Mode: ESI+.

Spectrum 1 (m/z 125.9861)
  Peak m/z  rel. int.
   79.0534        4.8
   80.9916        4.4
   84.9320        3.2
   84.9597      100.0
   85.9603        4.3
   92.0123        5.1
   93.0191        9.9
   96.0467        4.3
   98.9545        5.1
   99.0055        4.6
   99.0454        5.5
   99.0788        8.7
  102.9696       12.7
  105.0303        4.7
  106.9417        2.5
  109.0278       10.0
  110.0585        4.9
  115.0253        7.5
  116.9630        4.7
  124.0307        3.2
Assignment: Reads as magnesium adduct ion (MgC3H4NOS+). Retention 140 s.

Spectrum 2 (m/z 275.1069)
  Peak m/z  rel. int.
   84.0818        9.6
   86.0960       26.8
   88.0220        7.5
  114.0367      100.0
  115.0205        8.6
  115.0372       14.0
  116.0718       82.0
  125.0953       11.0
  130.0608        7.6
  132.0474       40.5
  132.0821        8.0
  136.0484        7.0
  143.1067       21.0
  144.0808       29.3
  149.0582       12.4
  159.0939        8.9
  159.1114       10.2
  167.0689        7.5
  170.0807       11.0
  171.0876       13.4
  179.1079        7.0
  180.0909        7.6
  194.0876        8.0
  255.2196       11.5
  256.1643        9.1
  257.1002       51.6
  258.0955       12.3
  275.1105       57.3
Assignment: Fragments with one fitting formula: 144.0808 C10H10N+, 143.1067 C8H15O2+, 86.0960 C5H12N+. Retention 155 s.

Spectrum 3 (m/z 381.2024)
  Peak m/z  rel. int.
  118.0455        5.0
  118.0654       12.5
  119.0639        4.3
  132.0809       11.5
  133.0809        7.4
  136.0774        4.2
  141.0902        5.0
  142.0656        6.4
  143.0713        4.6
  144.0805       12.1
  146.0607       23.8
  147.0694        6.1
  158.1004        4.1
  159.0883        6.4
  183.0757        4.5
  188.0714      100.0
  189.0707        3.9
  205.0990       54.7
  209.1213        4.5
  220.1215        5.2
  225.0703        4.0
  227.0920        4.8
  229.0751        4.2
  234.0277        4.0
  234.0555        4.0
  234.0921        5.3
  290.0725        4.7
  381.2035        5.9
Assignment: Fragments with one fitting formula: 144.0805 C10H10N+, 142.0656 C10H8N+, 132.0809 C9H10N+, 118.0654 C8H8N+. Retention 152 s.

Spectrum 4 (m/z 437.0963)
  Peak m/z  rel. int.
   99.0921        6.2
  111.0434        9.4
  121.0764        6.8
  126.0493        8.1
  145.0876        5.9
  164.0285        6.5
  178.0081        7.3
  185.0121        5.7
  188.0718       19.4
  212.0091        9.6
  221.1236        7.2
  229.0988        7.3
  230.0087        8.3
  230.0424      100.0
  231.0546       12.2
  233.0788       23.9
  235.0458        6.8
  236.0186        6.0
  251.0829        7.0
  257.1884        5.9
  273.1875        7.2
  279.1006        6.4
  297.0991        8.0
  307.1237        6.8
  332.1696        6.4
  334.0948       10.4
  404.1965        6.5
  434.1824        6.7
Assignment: Likely formula C10H9NO4 ([2M+Na]+, ion C20H18N2NaO8+). This ion alone may not settle the call. Retention 147 s.
Fragment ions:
99.0921: C5H11N2+
111.0434: C6H7O2+
121.0764: C7H9N2+
230.0424: C10H9NNaO4+
235.0458: C8H11O8+
236.0186: C10H6NO6+
279.1006: C18H15O3+ loss of C2H3N2NaO5
297.0991: C18H14N2NaO+ loss of C2H4O7
334.0948: C19H14N2O4+•

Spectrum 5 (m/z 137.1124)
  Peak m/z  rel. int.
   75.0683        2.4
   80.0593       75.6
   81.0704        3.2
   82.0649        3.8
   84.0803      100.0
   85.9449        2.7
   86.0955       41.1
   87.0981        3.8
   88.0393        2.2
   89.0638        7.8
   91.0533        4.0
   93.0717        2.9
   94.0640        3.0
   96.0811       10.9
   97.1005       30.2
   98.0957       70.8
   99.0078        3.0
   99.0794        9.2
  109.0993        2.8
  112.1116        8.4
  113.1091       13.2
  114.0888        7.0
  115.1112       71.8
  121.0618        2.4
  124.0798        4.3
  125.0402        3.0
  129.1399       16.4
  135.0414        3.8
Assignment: Unassigned. Retention 157 s.

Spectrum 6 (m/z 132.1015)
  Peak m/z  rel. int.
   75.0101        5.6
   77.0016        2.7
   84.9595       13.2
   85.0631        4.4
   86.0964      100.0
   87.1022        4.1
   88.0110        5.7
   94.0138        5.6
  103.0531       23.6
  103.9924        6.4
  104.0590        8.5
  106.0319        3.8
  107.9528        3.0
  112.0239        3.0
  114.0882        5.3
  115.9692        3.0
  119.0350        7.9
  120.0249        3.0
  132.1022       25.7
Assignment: Likely formula C6H13NO2 ([M+H]+, ion C6H14NO2+). Likely class: Carboxylic acids and derivatives. A better scan would help confirm this. Retention 63 s.
Candidates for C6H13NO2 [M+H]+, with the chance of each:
Leucine, CC(C)CC(N)C(=O)O 0.47
not listed 0.53
Fragment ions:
86.0964: C5H12N+ loss of CH2O2
132.1022: C6H14NO2+ precursor

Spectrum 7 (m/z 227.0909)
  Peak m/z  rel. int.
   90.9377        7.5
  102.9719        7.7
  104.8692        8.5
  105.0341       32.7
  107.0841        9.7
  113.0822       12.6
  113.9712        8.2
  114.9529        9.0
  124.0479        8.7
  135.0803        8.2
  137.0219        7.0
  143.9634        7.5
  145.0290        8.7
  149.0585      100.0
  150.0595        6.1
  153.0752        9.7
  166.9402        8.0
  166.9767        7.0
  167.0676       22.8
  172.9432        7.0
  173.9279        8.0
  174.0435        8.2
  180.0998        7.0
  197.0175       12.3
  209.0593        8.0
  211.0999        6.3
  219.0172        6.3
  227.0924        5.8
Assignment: The ion is C11H15O5+. A better scan would help confirm this. Retention 75 s.

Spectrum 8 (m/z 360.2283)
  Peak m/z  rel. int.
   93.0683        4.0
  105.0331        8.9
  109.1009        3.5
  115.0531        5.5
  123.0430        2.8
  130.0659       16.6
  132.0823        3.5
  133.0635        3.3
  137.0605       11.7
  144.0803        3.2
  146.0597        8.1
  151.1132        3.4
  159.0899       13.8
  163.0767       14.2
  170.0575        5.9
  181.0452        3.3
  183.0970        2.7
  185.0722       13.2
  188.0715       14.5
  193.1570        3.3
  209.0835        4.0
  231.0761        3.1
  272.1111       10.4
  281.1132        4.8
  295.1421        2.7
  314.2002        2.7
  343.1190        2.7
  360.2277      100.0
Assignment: Fragments with one fitting formula: 144.0803 C10H10N+, 109.1009 C8H13+. Retention 172 s.

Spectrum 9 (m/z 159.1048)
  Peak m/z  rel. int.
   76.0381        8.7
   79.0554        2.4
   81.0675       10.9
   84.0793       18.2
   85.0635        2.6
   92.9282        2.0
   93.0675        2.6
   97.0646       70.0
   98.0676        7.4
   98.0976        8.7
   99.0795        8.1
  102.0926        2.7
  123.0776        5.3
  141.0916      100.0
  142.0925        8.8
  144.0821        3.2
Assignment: Unassigned. Retention 157 s.

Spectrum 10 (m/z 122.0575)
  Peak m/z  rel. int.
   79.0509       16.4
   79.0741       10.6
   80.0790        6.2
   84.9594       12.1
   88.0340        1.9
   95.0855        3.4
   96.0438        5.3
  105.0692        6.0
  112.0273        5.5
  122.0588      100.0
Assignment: Best ion formula, uncertain: C5H9NNaO+. Possibly formed in the source. Retention 75 s.

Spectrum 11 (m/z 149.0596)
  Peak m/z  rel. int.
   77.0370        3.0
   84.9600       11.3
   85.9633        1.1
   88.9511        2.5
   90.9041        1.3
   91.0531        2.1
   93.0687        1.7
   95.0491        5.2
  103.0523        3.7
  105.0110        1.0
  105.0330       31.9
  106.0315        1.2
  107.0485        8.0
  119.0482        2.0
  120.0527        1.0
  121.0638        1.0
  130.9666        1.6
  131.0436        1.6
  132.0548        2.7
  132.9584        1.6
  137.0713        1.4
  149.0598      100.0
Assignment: Best ion formula, uncertain: C9H9O2+. Retention 70 s.
Candidates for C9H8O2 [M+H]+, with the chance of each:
Vinyl benzoate, C=COC(=O)c1ccccc1 0.19
Cinnamic acid, O=C(O)C=Cc1ccccc1 0.04
not listed 0.77
Fragment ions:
95.0491: C6H7O+ loss of C3H2O
105.0330: C7H5O+ loss of C2H4O
107.0485: C7H7O+ loss of C2H2O
149.0598: C9H9O2+ precursor

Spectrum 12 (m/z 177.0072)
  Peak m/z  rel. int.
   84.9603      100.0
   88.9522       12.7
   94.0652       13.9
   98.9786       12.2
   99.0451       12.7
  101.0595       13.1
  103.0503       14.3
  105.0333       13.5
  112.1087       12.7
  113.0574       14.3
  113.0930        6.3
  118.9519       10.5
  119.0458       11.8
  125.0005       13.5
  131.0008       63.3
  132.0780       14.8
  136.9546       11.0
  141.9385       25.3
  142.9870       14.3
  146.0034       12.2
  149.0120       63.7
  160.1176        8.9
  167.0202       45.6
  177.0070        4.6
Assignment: Losses from the precursor: CO to 149.0120, CH2O2 to 131.0008. Retention 89 s.

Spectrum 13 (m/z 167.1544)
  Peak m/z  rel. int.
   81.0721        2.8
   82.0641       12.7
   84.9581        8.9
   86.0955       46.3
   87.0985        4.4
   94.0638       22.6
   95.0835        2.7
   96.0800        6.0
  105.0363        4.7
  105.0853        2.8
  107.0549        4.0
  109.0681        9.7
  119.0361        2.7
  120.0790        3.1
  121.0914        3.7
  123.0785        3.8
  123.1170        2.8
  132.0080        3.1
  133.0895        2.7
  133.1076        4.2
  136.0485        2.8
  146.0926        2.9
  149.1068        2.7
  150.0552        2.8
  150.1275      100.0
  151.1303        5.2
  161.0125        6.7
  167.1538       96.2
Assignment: The ion is C10H19N2+. A better scan would help confirm this. Retention 167 s.
Fragment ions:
86.0955: C5H12N+ loss of C5H7N
96.0800: C6H10N+ loss of C4H9N
150.1275: C10H16N+ loss of NH3
167.1538: C10H19N2+ precursor

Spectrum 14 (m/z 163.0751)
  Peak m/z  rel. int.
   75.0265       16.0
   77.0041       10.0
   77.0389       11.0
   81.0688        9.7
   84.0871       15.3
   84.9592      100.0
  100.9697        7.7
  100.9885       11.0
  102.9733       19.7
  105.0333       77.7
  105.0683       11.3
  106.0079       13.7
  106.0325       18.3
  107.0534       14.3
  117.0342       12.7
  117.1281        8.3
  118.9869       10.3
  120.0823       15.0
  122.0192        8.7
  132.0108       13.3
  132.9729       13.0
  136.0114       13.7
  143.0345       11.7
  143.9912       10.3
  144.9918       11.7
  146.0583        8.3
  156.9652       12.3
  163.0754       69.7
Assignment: Losses from the precursor: C2H6O to 117.0342. Fragments with one fitting formula: 77.0389 C6H5+. Retention 121 s.

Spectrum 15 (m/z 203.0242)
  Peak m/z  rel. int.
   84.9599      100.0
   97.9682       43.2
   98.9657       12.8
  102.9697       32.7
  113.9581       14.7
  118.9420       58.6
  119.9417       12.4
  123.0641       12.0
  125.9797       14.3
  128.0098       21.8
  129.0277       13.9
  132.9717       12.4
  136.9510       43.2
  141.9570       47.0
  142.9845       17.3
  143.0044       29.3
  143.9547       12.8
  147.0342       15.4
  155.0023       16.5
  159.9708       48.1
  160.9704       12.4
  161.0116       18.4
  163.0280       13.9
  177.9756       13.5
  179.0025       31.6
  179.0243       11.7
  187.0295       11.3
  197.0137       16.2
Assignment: Likely inorganic or metal-containing ion. Retention 96 s.

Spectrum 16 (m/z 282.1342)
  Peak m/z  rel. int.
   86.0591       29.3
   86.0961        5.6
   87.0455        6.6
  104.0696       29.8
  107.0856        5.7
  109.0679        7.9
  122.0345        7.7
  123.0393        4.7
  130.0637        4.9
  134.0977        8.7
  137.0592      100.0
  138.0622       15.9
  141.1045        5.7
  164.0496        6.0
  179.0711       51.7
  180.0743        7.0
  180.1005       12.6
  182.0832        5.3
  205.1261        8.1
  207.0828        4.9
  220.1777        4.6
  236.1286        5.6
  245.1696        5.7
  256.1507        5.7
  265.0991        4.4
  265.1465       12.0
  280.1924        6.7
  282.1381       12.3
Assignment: Likely formula C14H19NO5 ([M+H]+, ion C14H20NO5+). Retention 167 s.
Candidates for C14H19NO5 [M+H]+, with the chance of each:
COc1cc(CCC(=O)NCCCC(=O)O)ccc1O 0.20
COc1cc(CNC(=O)CCCCC(=O)O)ccc1O (in silico) 0.04
not listed 0.76
Fragment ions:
86.0591: C4H8NO+ loss of C10H12O4
86.0961: C5H12N+ loss of C9H8O5
104.0696: C4H10NO2+ loss of C10H10O3
107.0856: C8H11+ loss of C6H9NO5
137.0592: C8H9O2+ loss of C6H11NO3
179.0711: C10H11O3+ loss of C4H9NO2
236.1286: C13H18NO3+ loss of CH2O2

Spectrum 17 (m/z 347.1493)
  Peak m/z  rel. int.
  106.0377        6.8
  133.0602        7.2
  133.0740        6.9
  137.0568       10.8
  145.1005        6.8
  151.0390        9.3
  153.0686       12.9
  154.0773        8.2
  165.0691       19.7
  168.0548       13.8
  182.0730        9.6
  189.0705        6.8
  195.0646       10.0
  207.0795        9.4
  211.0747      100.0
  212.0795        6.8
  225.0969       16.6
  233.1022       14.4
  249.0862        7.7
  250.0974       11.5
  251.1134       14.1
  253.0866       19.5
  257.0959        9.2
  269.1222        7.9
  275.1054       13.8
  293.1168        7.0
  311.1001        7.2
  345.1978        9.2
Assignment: Best ion formula, uncertain: C19H23O6+. Retention 167 s.
Candidates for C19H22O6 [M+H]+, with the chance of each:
Oc1ccc2cc1-c1cc(ccc1O)CC(O)C(O)CC(O)C(O)C2 0.10
Oc1ccc2cc1-c1cc(ccc1O)CC(O)C(O)C(O)CC(O)C2 0.03
not listed 0.87
Fragment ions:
145.1005: C11H13+
151.0390: C8H7O3+ loss of C11H16O3
165.0691: C13H9+ loss of C6H14O6
189.0705: C15H9+ loss of C4H14O6
195.0646: C10H11O4+ loss of C9H12O2
211.0747: C14H11O2+ loss of C5H12O4
233.1022: C10H17O6+ loss of C9H6
253.0866: C16H13O3+ loss of C3H10O3
257.0959: C19H13O+ loss of H10O5
293.1168: C19H17O3+ loss of 3 H2O

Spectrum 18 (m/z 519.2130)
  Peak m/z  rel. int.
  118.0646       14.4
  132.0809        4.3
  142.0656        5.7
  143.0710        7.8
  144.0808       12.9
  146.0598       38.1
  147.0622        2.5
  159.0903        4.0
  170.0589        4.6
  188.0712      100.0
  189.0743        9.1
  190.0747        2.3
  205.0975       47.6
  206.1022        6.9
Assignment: Fragments with one fitting formula: 144.0808 C10H10N+, 142.0656 C10H8N+, 118.0646 C8H8N+. Retention 150 s.

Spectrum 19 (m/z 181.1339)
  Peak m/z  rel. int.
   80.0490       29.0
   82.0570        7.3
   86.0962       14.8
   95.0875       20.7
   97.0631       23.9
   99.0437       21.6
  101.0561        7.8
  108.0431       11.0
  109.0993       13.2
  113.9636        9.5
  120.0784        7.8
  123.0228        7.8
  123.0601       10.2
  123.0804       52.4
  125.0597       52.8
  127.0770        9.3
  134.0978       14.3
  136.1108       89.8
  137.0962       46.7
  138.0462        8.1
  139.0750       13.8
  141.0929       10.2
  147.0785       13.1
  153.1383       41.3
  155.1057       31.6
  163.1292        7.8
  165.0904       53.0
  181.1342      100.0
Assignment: The ion is C10H17N2O+. A better scan would help confirm this. Retention 160 s.

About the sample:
Species: Homo sapiens
MS platform: maXis
Sample: recent antibiotic use: <6 months; material: stool; extract: ethanol extraction
Project: CMI - UVA Fecal Metabolomics 10.11.2018
Tags: CMI, GNPS, Fecal, Metabolomics
